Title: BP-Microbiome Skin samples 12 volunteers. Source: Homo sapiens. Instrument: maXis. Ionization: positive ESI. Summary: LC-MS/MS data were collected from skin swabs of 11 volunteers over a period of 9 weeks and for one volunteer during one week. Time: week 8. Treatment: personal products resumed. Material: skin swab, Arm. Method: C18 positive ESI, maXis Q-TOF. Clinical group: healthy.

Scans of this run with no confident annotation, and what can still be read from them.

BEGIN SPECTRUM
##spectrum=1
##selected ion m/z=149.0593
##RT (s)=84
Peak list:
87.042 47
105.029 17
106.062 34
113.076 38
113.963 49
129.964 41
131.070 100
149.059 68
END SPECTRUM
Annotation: Best ion formula, uncertain: C9H9O2+. A better scan would help confirm this. Some main peaks are unassigned, so the spectrum may be mixed.

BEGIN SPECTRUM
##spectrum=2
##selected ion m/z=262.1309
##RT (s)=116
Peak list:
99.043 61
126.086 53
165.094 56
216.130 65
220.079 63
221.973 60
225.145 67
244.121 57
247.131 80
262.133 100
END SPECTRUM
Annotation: Mass differences fit H2O to 244.121.

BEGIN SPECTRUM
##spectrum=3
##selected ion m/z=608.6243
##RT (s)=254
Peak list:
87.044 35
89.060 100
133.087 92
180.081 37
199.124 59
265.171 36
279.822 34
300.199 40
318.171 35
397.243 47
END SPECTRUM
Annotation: By mass alone: 89.060 C4H9O2+, 87.044 C4H7O2+.

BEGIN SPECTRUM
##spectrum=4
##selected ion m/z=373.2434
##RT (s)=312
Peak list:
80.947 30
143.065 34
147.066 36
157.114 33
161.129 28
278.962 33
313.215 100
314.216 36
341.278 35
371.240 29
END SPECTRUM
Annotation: No annotation.

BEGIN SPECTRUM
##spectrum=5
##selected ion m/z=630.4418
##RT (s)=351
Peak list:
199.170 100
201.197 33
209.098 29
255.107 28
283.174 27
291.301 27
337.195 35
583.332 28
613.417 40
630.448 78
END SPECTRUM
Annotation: Mass differences fit NH3 to 613.417.

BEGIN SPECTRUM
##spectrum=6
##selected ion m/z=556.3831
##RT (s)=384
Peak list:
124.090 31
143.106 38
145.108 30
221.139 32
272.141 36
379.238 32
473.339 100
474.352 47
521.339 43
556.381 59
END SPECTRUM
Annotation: No annotation.

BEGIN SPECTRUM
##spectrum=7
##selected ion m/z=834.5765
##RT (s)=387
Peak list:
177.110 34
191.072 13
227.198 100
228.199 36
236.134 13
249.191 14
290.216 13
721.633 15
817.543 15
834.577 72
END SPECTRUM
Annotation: No confident match or formula.

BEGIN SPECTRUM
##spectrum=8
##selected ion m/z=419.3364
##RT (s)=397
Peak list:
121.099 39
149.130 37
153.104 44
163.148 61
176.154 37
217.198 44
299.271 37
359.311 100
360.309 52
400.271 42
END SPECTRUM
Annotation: By mass alone: 163.148 C12H19+.
